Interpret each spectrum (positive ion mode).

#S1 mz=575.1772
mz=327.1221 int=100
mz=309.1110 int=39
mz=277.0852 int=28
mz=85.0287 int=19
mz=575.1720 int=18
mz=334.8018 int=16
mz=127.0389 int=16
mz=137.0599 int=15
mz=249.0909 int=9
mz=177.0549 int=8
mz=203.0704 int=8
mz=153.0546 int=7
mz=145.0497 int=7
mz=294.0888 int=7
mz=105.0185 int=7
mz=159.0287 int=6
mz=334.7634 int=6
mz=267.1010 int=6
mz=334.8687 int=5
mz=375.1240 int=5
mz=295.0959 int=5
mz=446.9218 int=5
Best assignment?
Tentative composition C28H31O13+. Confidence 0.84. It comes off at 5.1 min.
Peaks:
  85.0287 = C4H5O2+
  105.0185 = C3H5O4+
  127.0389 = C6H7O3+
  137.0599 = C8H9O2+
  145.0497 = C6H9O4+
  153.0546 = C8H9O3+
  159.0287 = C6H7O5+
  177.0549 = C10H9O3+
  203.0704 = C12H11O3+
  249.0909 = C17H13O2+
  267.1010 = C17H15O3+
  277.0852 = C18H13O3+
  295.0959 = C18H15O4+
  309.1110 = C19H17O4+
  327.1221 = C19H19O5+
  375.1240 = C23H19O5+
  575.1720 = precursor

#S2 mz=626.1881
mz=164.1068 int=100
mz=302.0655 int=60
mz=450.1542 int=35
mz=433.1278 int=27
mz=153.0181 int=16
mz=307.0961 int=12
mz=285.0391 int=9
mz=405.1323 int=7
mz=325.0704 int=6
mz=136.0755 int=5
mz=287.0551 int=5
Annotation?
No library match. Tentative formulas, best first: C31H32NO13+ (100% of fragment height). It comes off at 5.2 min.

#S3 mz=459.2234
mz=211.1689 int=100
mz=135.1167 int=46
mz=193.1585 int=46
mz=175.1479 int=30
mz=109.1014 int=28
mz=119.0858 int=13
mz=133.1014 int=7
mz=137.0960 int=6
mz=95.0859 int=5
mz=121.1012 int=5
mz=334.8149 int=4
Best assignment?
[M+H]+ of C22H34O10; a weak lead is CC1=CC(=O)CC(C)(C)C1CCC(C)OC1OC(COC(=O)CC(=O)O)C(O)C(O)C1O or something close to it. Confidence 0.70. It comes off at 5.2 min.
Peaks:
  95.0859 = C7H11+
  109.1014 = C8H13+
  119.0858 = C9H11+
  121.1012 = C9H13+
  133.1014 = C10H13+
  135.1167 = C10H15+
  137.0960 = C9H13O+
  175.1479 = C13H19+
  193.1585 = C13H21O+
  211.1689 = C13H23O2+
Candidates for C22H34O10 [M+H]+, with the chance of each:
  CC1=CC(=O)CC(C)(C)C1CCC(C)OC1OC(COC(=O)CC(=O)O)C(O)C(O)C1O, p=0.70
  other, p=0.30

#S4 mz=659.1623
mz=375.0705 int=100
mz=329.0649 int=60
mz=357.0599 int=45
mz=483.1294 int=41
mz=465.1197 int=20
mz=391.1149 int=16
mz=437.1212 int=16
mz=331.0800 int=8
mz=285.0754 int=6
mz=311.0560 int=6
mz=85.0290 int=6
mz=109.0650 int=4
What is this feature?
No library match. No formula scored well. Precursor loses C6H8O6 to 483.1294. Fragments with one fitting formula: 85.0290 C4H5O2+. It comes off at 5.2 min.

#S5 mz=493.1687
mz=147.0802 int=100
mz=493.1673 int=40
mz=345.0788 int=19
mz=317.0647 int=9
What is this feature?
Ion C22H30NaO11+, likely [M+Na]+ of C22H30O11; structure open. A better scan would help confirm this. Confidence 0.76. It comes off at 5.2 min.
Peaks:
  147.0802 = C10H11O+
  317.0647 = C14H14NaO7+
  345.0788 = C12H18NaO10+
  493.1673 = precursor

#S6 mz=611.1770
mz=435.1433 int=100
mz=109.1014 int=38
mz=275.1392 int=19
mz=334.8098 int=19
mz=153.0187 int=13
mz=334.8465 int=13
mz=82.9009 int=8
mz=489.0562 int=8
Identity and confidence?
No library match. No formula scored well. Precursor loses C6H8O6 to 435.1433. Fragments with one fitting formula: 109.1014 C8H13+. It comes off at 5.2 min.

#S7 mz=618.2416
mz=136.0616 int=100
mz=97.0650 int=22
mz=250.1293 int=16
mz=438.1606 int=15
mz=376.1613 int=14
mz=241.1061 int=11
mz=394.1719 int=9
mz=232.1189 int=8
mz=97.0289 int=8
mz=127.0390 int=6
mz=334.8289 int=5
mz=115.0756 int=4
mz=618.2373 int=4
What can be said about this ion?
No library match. No formula scored well. Fragments with one fitting formula: 127.0390 C6H7O3+, 97.0650 C6H9O+, 97.0289 C5H5O2+. It comes off at 5.3 min.

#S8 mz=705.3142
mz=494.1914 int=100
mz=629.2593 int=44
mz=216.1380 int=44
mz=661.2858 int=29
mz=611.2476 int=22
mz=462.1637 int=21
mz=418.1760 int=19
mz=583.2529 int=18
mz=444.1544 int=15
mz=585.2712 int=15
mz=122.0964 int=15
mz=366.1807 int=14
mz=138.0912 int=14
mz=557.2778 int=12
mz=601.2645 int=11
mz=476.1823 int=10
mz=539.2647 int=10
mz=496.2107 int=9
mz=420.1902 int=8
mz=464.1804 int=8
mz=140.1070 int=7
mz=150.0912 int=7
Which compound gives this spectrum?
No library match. Tentative formulas, best first: C38H49N4O5S2+ (100% of fragment height). Fragments with one fitting formula: 122.0964 C8H12N+. It comes off at 5.4 min.

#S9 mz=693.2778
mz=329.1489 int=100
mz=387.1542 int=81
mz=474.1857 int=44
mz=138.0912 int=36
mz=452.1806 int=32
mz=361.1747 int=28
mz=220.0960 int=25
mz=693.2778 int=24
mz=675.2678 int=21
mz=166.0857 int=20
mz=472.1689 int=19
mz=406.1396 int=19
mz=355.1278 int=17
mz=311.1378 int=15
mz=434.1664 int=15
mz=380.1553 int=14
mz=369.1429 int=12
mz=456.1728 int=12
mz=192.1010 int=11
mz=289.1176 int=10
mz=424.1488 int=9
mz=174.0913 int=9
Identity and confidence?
Tentative composition C35H41N4O11+. A better scan would help confirm this. Confidence 0.70. It comes off at 5.4 min.
Peaks:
  138.0912 = C8H12NO+
  166.0857 = C9H12NO2+
  174.0913 = C11H12NO+
  192.1010 = C9H12N4O+•
  289.1176 = C15H17N2O4+
  311.1378 = C18H19N2O3+
  329.1489 = C18H21N2O4+
  355.1278 = C19H19N2O5+
  361.1747 = C19H25N2O5+
  369.1429 = C17H23NO8+•
  380.1553 = C15H26NO10+
  387.1542 = C20H23N2O6+
  406.1396 = C22H20N3O5+
  434.1664 = C18H28NO11+
  452.1806 = C24H26N3O6+
  474.1857 = C23H28N3O8+
  675.2678 = C35H39N4O10+ loss of H2O
  693.2778 = precursor

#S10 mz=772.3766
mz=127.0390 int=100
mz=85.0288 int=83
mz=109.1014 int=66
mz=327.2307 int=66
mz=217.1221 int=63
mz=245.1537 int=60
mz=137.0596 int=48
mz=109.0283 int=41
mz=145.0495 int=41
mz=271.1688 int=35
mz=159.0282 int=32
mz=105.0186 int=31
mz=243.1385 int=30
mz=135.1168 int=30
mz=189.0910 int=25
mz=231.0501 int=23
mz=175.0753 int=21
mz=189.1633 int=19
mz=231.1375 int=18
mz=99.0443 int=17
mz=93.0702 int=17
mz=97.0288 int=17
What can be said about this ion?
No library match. No formula scored well. Fragments with one fitting formula: 135.1168 C10H15+, 109.1014 C8H13+, 105.0186 C3H5O4+, 99.0443 C5H7O2+, 97.0288 C5H5O2+, 93.0702 C7H9+, 85.0288 C4H5O2+. It comes off at 5.4 min.

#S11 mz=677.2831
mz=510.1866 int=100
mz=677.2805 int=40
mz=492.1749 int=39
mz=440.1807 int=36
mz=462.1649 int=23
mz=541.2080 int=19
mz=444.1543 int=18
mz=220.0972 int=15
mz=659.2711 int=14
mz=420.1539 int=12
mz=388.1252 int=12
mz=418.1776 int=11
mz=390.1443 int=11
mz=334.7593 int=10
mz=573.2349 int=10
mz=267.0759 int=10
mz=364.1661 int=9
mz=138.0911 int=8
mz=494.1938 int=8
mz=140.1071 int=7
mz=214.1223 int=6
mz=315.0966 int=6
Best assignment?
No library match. No formula scored well. Precursor loses H2O to 659.2711. Fragments with one fitting formula: 140.1071 C8H14NO+. It comes off at 5.5 min.

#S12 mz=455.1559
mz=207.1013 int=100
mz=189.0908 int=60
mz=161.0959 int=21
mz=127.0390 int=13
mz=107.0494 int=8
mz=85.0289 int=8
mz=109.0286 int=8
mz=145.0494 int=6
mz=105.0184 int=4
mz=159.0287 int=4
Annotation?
Tentative composition C21H27O11+. Confidence 0.51. It comes off at 5.5 min.
Peaks:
  85.0289 = C4H5O2+
  105.0184 = C3H5O4+
  107.0494 = C7H7O+
  109.0286 = C6H5O2+
  127.0390 = C6H7O3+
  145.0494 = C6H9O4+
  159.0287 = C6H7O5+
  161.0959 = C11H13O+
  189.0908 = C12H13O2+
  207.1013 = C12H15O3+

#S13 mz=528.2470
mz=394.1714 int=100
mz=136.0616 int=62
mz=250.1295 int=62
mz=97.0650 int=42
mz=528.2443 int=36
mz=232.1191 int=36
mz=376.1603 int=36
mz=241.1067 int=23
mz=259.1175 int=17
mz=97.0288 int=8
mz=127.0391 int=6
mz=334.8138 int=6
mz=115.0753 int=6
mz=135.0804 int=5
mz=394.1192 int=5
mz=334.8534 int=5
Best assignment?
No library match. No formula scored well. Fragments with one fitting formula: 127.0391 C6H7O3+, 97.0650 C6H9O+, 97.0288 C5H5O2+. It comes off at 5.6 min.

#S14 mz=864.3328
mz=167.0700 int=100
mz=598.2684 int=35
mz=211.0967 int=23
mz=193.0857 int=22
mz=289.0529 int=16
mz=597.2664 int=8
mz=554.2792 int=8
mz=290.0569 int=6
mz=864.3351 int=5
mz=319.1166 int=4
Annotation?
Ion C41H54NO19+, likely [M+NH4]+ of C41H50O19; structure open. Confidence 0.76. It comes off at 5.6 min.
Peaks:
  167.0700 = C9H11O3+
  193.0857 = C11H13O3+
  211.0967 = C11H15O4+
  319.1166 = C17H19O6+
  554.2792 = C24H44NO13+
  864.3351 = precursor

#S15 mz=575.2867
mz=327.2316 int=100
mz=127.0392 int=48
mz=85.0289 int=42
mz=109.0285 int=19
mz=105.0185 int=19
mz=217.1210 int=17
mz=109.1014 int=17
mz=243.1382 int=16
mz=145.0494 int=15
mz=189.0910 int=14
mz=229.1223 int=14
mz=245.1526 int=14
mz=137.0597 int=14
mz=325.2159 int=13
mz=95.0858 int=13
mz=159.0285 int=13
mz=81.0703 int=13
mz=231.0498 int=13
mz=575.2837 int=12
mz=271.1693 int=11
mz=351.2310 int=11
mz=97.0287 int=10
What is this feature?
Ion C31H43O10+, likely [M+H]+ of C31H42O10; structure open. Confidence 0.77. It comes off at 5.6 min.
Peaks:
  81.0703 = C6H9+
  85.0289 = C4H5O2+
  95.0858 = C7H11+
  97.0287 = C5H5O2+
  105.0185 = C3H5O4+
  109.0285 = C6H5O2+
  109.1014 = C8H13+
  127.0392 = C6H7O3+
  137.0597 = C8H9O2+
  145.0494 = C6H9O4+
  159.0285 = C6H7O5+
  189.0910 = C12H13O2+
  229.1223 = C15H17O2+
  231.0498 = C9H11O7+
  243.1382 = C16H19O2+
  245.1526 = C16H21O2+
  271.1693 = C18H23O2+
  325.2159 = C22H29O2+
  327.2316 = C22H31O2+
  351.2310 = C24H31O2+
  575.2837 = precursor

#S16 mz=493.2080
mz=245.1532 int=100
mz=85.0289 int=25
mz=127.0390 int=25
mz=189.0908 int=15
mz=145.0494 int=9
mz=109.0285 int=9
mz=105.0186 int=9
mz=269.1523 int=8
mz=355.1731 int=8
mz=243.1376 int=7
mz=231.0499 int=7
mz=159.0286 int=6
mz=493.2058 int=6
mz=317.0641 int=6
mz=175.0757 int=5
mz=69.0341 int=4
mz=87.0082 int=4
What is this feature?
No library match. Tentative formulas, best first: C26H29N4O6+ (100% of fragment height). Fragments with one fitting formula: 127.0390 C6H7O3+, 109.0285 C6H5O2+, 105.0186 C3H5O4+, 85.0289 C4H5O2+. It comes off at 5.6 min.

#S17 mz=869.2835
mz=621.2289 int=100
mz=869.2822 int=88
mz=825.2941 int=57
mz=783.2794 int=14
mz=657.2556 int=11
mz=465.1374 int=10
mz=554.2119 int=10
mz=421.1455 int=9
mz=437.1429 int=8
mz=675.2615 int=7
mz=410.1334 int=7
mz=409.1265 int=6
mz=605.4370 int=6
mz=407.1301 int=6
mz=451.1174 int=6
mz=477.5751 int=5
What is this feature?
Ion C41H50NaO19+, likely [M+Na]+ of C41H50O19; structure open. Another ion of the same compound would help confirm this. Confidence 0.75. It comes off at 5.6 min.
Peaks:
  621.2289 = C32H38NaO11+
  675.2615 = C32H44NaO14+
  825.2941 = C40H50NaO17+ loss of CO2
  869.2822 = precursor

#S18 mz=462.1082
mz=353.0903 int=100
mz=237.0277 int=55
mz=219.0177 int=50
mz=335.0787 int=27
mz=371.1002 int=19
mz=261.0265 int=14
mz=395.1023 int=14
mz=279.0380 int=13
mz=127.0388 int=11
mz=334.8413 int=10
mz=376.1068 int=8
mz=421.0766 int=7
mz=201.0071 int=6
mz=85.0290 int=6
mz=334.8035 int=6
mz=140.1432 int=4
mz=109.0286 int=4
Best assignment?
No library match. Tentative formulas, best first: C18H24NO11S+ (86% of fragment height). Fragments with one fitting formula: 85.0290 C4H5O2+. It comes off at 5.6 min.

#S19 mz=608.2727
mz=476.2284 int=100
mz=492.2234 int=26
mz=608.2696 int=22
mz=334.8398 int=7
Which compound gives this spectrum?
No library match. Tentative formulas, best first: C27H46NO12S+ (74% of fragment height). Assuming C27H46NO12S+: fragments: 492.2234 C25H34NO9+, 476.2284 C25H34NO8+. It comes off at 5.7 min.

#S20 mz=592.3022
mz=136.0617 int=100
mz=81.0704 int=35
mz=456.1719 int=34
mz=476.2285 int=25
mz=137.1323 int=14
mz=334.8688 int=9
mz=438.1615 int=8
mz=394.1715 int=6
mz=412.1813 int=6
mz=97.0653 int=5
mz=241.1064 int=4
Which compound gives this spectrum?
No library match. No formula scored well. Fragments with one fitting formula: 137.1323 C10H17+, 81.0704 C6H9+. It comes off at 5.7 min.

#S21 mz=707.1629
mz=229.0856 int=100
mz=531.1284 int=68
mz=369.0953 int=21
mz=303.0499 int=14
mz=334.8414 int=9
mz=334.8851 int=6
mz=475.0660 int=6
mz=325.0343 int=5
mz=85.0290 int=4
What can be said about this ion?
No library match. Tentative formulas, best first: C35H31O16+ (72% of fragment height). It comes off at 5.7 min.

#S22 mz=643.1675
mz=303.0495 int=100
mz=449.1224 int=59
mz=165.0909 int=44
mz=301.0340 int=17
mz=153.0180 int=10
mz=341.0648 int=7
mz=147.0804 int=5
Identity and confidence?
Ion C31H31O15+, likely [M+H]+ of C31H30O15; structure open. Confidence 0.90. It comes off at 5.8 min.
Peaks:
  147.0804 = C10H11O+
  153.0180 = C7H5O4+
  165.0909 = C10H13O2+
  301.0340 = C15H9O7+
  303.0495 = C15H11O7+
  341.0648 = C18H13O7+
  449.1224 = C25H21O8+

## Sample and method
Organism or sample type: Anethum foeniculum
MS platform: Orbitrap Fusion
Sample: material: flower; setting: botanical garden, adult live plants
Study: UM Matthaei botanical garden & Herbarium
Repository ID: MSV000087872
